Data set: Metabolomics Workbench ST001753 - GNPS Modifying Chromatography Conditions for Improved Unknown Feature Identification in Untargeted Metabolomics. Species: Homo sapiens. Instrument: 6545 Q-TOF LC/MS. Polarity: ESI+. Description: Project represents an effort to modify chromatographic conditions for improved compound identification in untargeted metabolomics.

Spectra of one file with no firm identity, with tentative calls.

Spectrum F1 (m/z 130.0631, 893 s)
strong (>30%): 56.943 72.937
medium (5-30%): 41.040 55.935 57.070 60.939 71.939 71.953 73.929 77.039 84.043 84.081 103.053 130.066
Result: Precursor loses HCN to 103.053. By mass alone: 77.039 C6H5+, 57.070 C4H9+, 41.040 C3H5+. No confident formula. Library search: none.

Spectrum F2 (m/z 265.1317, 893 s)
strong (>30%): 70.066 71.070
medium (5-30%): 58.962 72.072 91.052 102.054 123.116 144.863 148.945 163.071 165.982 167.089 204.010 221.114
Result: By mass alone: 70.066 C4H8N+. Commonly read as 70.066 (proline immonium), though other structures fit. No confident formula. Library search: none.

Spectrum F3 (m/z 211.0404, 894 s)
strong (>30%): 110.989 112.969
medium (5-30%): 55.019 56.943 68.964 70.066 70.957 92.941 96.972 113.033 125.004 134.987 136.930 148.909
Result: By mass alone: 70.066 C4H8N+, 55.019 C3H3O+. No confident formula. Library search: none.

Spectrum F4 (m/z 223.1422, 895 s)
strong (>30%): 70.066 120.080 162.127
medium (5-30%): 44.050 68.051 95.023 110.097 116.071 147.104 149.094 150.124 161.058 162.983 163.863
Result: By mass alone: 116.071 C5H10NO2+, 110.097 C7H12N+, 70.066 C4H8N+, 44.050 C2H6N+. Commonly read as 70.066 (proline immonium), though other structures fit. No confident formula. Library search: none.

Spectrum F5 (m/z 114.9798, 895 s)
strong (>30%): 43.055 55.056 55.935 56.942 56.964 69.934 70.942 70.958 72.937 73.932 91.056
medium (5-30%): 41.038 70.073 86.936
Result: No confident formula. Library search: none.

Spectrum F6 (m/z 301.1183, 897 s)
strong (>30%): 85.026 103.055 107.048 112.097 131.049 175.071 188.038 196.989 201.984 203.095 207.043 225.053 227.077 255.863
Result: Tentative composition C16H17N2O4+.

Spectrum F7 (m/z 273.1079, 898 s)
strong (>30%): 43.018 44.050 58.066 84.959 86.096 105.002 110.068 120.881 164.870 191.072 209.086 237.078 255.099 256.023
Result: By mass alone: 86.096 C5H12N+, 58.066 C3H8N+, 44.050 C2H6N+, 43.018 C2H3O+. Commonly read as 86.096 (leucine or isoleucine immonium), though other structures fit. No confident formula. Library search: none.

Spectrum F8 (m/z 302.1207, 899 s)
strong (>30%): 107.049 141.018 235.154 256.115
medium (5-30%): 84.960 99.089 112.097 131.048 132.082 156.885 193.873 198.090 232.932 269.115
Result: Precursor loses CH2O2 to 256.115. By mass alone: 132.082 C9H10N+. No confident formula. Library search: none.

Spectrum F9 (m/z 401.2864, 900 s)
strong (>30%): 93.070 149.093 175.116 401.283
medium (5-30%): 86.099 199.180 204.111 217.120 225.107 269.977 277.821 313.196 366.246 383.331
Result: By mass alone: 93.070 C7H9+. No confident formula. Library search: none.

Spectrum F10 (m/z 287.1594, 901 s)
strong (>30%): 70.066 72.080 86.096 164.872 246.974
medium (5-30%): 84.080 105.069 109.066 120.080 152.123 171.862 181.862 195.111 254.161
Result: Precursor loses C8H13NO5 to 84.080. By mass alone: 109.066 C7H9O+, 105.069 C8H9+, 86.096 C5H12N+, 84.080 C5H10N+, 72.080 C4H10N+, 70.066 C4H8N+. Commonly read as 86.096 (leucine or isoleucine immonium), 84.080 (lysine or pipecolate immonium), 70.066 (proline immonium), though other structures fit. No confident formula. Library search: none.

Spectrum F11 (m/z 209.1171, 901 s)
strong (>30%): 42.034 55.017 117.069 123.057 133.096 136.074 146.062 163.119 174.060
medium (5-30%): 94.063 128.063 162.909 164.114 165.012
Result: By mass alone: 133.096 C5H13N2O2+, 117.069 C9H9+, 55.017 C3H3O+, 42.034 C2H4N+. No confident formula. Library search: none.

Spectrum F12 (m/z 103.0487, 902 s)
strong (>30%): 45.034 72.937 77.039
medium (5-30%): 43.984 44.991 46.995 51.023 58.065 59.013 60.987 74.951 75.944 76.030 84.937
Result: By mass alone: 59.013 C2H3O2+. No confident formula. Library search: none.

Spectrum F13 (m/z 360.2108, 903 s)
strong (>30%): 72.081 [C4H10N+] 85.027 [C4H5O2+] 86.096 [C5H12N+] 110.071 [C5H8N3+] 116.069 [C5H10NO2+] 118.085 [C5H12NO2+] 141.065 [C6H9N2O2+] 175.119 197.127 [C10H17N2O2+] 215.137
medium (5-30%): 56.049 [C3H6N+] 113.021 [C3H3N3O2+•] 234.021 272.829
Result: Tentative composition C16H30N3O6+. This spectrum alone may not be enough to confirm it.

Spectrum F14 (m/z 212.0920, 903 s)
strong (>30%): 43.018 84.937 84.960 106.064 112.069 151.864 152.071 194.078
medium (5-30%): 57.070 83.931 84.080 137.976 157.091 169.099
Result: Ion C10H14NO4+, likely [M+H]+ of C10H13NO4; structure open.

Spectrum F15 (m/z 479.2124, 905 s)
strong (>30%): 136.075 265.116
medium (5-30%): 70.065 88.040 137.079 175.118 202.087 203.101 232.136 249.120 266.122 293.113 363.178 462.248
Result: By mass alone: 88.040 C3H6NO2+, 70.065 C4H8N+. No confident formula. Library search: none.

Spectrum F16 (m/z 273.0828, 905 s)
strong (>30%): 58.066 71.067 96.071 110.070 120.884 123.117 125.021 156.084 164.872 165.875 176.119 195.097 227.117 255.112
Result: No confident formula. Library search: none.

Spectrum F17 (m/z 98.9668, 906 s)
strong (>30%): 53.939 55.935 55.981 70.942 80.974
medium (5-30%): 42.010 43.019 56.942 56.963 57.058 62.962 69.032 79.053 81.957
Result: Reads as inorganic or metal-containing ion.

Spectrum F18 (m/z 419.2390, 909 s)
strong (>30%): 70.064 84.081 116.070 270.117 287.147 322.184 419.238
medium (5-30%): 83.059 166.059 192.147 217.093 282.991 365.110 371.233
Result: Precursor loses CH4S to 371.233. By mass alone: 116.070 C5H10NO2+, 84.081 C5H10N+, 70.064 C4H8N+. Commonly read as 84.081 (lysine or pipecolate immonium), 70.064 (proline immonium), though other structures fit. No confident formula. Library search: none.

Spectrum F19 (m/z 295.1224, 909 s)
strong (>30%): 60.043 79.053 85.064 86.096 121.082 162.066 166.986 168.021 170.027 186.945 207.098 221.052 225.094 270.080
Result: By mass alone: 86.096 C5H12N+, 60.043 C2H6NO+. Commonly read as 86.096 (leucine or isoleucine immonium), though other structures fit. No confident formula. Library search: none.

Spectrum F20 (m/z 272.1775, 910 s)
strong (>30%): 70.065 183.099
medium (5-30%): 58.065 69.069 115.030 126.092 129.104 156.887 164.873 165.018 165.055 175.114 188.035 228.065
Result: By mass alone: 70.065 C4H8N+, 69.069 C5H9+, 58.065 C3H8N+. Commonly read as 70.065 (proline immonium), though other structures fit. No confident formula. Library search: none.

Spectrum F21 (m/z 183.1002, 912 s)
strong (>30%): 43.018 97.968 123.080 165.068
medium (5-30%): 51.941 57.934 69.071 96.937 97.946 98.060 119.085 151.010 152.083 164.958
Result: Tentative composition C10H15O3+. This spectrum alone may not be enough to confirm it. Some main peaks are unassigned, so the spectrum may be mixed.

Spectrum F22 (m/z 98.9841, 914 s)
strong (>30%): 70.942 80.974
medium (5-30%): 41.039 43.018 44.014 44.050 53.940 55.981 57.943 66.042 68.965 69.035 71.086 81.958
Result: Reads as inorganic or metal-containing ion.

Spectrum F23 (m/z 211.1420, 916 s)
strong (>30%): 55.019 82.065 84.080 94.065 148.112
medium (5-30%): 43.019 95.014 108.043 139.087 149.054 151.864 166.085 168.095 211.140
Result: Precursor loses C2H7N to 166.085. By mass alone: 139.087 C7H11N2O+, 94.065 C6H8N+, 84.080 C5H10N+, 43.019 C2H3O+. Commonly read as 84.080 (lysine or pipecolate immonium), though other structures fit. No confident formula. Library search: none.

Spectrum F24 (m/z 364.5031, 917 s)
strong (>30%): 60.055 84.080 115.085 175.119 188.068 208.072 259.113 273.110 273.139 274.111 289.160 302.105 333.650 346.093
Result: By mass alone: 84.080 C5H10N+. Commonly read as 84.080 (lysine or pipecolate immonium), though other structures fit. No confident formula. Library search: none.

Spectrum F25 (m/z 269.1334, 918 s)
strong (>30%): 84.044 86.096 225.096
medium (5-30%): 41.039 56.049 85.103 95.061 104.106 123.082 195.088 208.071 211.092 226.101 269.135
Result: By mass alone: 104.106 C5H14NO+, 95.061 C5H7N2+, 86.096 C5H12N+, 84.044 C4H6NO+, 56.049 C3H6N+, 41.039 C3H5+. Commonly read as 104.106 (choline), 86.096 (leucine or isoleucine immonium), 84.044 (glutamate or glutamine fragment), though other structures fit. No confident formula. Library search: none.

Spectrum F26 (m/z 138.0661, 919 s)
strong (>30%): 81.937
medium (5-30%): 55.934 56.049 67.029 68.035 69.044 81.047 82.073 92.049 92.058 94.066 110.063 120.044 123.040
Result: Tentative composition C6H8N3O+. Some main peaks are unassigned, so the spectrum may be mixed.

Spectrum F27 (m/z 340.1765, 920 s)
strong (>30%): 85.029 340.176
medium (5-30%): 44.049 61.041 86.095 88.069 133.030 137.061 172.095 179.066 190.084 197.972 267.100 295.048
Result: Tentative composition C17H26NO6+.

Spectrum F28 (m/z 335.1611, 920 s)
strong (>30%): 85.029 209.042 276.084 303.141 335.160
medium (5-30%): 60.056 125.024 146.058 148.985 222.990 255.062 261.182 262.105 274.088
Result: By mass alone: 125.024 C6H5O3+, 85.029 C4H5O2+. No confident formula. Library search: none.

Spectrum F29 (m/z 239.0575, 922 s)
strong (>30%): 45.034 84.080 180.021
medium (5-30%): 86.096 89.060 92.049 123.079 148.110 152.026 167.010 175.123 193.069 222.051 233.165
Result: By mass alone: 92.049 C6H6N+, 89.060 C4H9O2+, 84.080 C5H10N+, 45.034 C2H5O+. Commonly read as 89.060 (polyethylene glycol unit), 84.080 (lysine or pipecolate immonium), though other structures fit. Candidate ion formulas, none certain: C11H12ClN2O2+ (score 0.49, explains 57%). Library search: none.
